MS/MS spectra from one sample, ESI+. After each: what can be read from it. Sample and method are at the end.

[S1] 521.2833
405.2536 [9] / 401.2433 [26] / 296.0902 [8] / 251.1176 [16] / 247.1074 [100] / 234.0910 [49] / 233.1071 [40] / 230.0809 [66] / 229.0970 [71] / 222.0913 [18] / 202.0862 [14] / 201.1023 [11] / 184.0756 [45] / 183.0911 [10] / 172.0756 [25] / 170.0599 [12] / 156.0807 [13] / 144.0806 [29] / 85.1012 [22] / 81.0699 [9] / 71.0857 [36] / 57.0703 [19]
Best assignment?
By mass alone: 156.0807 C11H10N+, 144.0806 C10H10N+, 85.1012 C6H13+, 81.0699 C6H9+, 71.0857 C5H11+, 57.0703 C4H9+. Eluted at 3.3 min.

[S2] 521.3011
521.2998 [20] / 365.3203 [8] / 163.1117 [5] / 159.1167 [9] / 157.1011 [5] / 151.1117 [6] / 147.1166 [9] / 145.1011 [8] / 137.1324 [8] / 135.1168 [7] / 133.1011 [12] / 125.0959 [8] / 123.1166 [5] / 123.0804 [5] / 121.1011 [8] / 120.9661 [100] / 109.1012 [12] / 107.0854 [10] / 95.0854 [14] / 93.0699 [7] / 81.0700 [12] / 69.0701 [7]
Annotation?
By mass alone: 163.1117 C11H15O+, 159.1167 C12H15+, 157.1011 C12H13+, 151.1117 C10H15O+, 147.1166 C11H15+, 145.1011 C11H13+, 137.1324 C10H17+, 135.1168 C10H15+, 133.1011 C10H13+, 125.0959 C8H13O+, 123.1166 C9H15+, 123.0804 C8H11O+, 121.1011 C9H13+, 109.1012 C8H13+, 107.0854 C8H11+, 95.0854 C7H11+, 93.0699 C7H9+, 81.0700 C6H9+, 69.0701 C5H9+. Eluted at 3.7 min.

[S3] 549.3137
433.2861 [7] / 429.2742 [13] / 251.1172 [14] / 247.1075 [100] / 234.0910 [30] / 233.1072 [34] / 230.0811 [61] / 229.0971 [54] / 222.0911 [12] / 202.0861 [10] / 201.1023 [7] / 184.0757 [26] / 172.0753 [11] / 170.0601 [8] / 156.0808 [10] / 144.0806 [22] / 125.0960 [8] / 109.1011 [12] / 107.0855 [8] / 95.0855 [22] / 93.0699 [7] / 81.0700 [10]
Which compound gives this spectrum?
By mass alone: 156.0808 C11H10N+, 144.0806 C10H10N+, 125.0960 C8H13O+, 109.1011 C8H13+, 107.0855 C8H11+, 95.0855 C7H11+, 93.0699 C7H9+, 81.0700 C6H9+. Candidate ion formulas, none certain: C33H45N2O3S+ (score 0.12, explains 96%). Eluted at 3.7 min.

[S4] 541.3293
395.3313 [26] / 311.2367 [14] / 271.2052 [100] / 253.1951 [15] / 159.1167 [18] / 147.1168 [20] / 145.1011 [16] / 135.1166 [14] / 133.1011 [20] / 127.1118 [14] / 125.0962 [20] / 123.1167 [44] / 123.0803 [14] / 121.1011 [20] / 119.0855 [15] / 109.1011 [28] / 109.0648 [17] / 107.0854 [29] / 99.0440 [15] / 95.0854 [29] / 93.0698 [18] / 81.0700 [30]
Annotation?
By mass alone: 159.1167 C12H15+, 147.1168 C11H15+, 145.1011 C11H13+, 135.1166 C10H15+, 133.1011 C10H13+, 127.1118 C8H15O+, 125.0962 C8H13O+, 123.1167 C9H15+, 123.0803 C8H11O+, 121.1011 C9H13+, 119.0855 C9H11+, 109.1011 C8H13+, 109.0648 C7H9O+, 107.0854 C8H11+, 99.0440 C5H7O2+, 95.0854 C7H11+, 93.0698 C7H9+, 81.0700 C6H9+. Candidate ion formulas, none certain: C29H50O7P+ (score 0.27, explains 100%); C36H45O4+ (score 0.14, explains 100%). Eluted at 3.5 min.

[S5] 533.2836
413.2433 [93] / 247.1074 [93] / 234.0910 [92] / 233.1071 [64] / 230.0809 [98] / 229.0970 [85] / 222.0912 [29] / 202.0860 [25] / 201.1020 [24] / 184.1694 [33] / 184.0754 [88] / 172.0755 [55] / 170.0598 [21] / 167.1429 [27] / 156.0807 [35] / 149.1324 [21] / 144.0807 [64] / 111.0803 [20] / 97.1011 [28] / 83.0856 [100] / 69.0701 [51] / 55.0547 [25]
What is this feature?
By mass alone: 167.1429 C11H19O+, 156.0807 C11H10N+, 149.1324 C11H17+, 144.0807 C10H10N+, 111.0803 C7H11O+, 97.1011 C7H13+, 83.0856 C6H11+, 69.0701 C5H9+, 55.0547 C4H7+. Eluted at 3.4 min.

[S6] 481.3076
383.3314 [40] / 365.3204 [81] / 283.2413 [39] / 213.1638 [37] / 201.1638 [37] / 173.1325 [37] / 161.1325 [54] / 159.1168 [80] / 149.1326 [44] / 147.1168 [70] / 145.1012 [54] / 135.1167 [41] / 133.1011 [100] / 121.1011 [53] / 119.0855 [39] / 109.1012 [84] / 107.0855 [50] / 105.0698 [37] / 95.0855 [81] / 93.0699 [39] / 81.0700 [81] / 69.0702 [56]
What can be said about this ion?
Precursor loses H3PO4 to 383.3314. By mass alone: 173.1325 C13H17+, 161.1325 C12H17+, 159.1168 C12H15+, 149.1326 C11H17+, 147.1168 C11H15+, 145.1012 C11H13+, 135.1167 C10H15+, 133.1011 C10H13+, 121.1011 C9H13+, 119.0855 C9H11+, 109.1012 C8H13+, 107.0855 C8H11+, 105.0698 C8H9+, 95.0855 C7H11+, 93.0699 C7H9+, 81.0700 C6H9+, 69.0702 C5H9+. Candidate ion formulas, none certain: C27H46O5P+ (score 0.26, explains 94%). Eluted at 3.7 min.

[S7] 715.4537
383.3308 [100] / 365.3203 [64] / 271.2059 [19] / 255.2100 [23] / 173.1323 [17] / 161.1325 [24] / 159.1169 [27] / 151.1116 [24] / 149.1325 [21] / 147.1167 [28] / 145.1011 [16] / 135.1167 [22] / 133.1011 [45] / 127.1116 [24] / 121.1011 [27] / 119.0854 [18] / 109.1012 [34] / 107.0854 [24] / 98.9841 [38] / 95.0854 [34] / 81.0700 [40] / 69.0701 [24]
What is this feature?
Candidate ion formulas, none certain: C38H68O10P+ (score 0.65, explains 100%); C43H64NaO7+ (score 0.12, explains 100%). The first would be C38H67O10P as [M+H]+. Under C38H68O10P+: peaks explained: 383.3308 C27H43O+, 365.3203 C27H41+, 271.2059 C19H27O+, 255.2100 C19H27+, 173.1323 C13H17+, 161.1325 C12H17+, 159.1169 C12H15+, 151.1116 C10H15O+, 149.1325 C11H17+, 147.1167 C11H15+, 145.1011 C11H13+, 135.1167 C10H15+, 133.1011 C10H13+, 127.1116 C8H15O+, 121.1011 C9H13+, 119.0854 C9H11+, 109.1012 C8H13+, 107.0854 C8H11+, 98.9841 H4O4P+, 95.0854 C7H11+, 81.0700 C6H9+, 69.0701 C5H9+. Eluted at 3.7 min.

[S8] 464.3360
430.3030 [13] / 429.2998 [100] C27H41O4+ / 429.2500 [6] / 412.2921 [3] / 411.2895 [24] C27H39O3+ / 393.2788 [12] C27H37O2+ / 286.1920 [6] / 267.1744 [4] / 251.1793 [3] / 245.1375 [4] C12H21O5+ / 227.1272 [12] C12H19O4+ / 189.1121 [5] C9H17O4+ / 159.1169 [4] / 147.1167 [5] C11H15+ / 125.0960 [11] C8H13O+ / 121.1012 [4] / 109.1012 [8] C8H13+ / 107.0855 [6] C8H11+ / 97.1012 [9] C7H13+ / 95.0855 [5] C7H11+ / 93.0698 [3] / 81.0700 [5] C6H9+
What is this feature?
C27H46NO5+; most likely C27H42O5 as [M+NH4]+. No structure assigned. Confidence 0.71. Eluted at 3.6 min.

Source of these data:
Source given for the study: environmental samples
Acquired on: Q Exactive
Preparation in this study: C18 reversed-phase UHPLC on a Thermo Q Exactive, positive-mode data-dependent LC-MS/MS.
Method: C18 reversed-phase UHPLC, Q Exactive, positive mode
Dataset: EMP 500 Metabolomics
Accession: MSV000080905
